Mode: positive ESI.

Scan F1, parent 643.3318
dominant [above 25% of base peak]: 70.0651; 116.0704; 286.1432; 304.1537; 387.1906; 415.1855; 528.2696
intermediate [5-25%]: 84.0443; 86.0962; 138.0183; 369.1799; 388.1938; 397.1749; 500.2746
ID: Fragments with one fitting formula: 116.0704 C5H10NO2+, 86.0962 C5H12N+, 84.0443 C4H6NO+, 70.0651 C4H8N+. Formula candidates: C33H47N4O9+ (97% of fragment height). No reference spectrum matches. It comes off at 4.4 min.

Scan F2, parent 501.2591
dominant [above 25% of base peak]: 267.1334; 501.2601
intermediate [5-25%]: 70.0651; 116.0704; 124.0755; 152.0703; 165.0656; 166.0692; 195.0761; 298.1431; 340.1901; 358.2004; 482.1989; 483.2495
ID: Mass differences fit H2O to 483.2495. Formula candidates: C27H37N2O7+ (86% of fragment height). Under C27H37N2O7+: fragments: 483.2495 C27H35N2O6+, 358.2004 C21H28NO4+, 340.1901 C21H26NO3+, 298.1431 C18H20NO3+, 267.1334 C13H19N2O4+, 195.0761 C9H11N2O3+, 165.0656 C8H9N2O2+, 152.0703 C8H10NO2+, 124.0755 C7H10NO+, 116.0704 C5H10NO2+, 70.0651 C4H8N+. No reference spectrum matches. It comes off at 4.4 min.

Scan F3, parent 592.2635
dominant [above 25% of base peak]: 130.0649 [C9H8N+]; 188.0702 [C11H10NO2+]; 316.1279 [C16H18N3O4+]; 592.2640 [C32H38N3O8+ precursor]
intermediate [5-25%]: 58.0653 [C3H8N+]; 84.0443 [C4H6NO+]; 144.0805 [C10H10N+]; 159.0913 [C10H11N2+]; 205.0969 [C11H13N2O2+]; 245.0916 [C13H13N2O3+]; 342.1693 [C20H24NO4+]; 358.1390 [C18H20N3O5+]; 388.1746 [C21H26NO6+]; 574.2532 [C32H36N3O7+ (loss of H2O)]
ID: Likely formula C32H37N3O8 ([M+H]+, ion C32H38N3O8+). Confidence 0.79. It comes off at 4.5 min.

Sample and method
Organism: Alternaria
Acquired on: Q Exactive
Extract: ethyl acetate
Time: 3 weeks
Material: fungal culture extract
Method: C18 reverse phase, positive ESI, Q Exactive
Title: Chemical and Genetic Fungal Diversity
Tags: LCMS, ALTERNARIA
Accession: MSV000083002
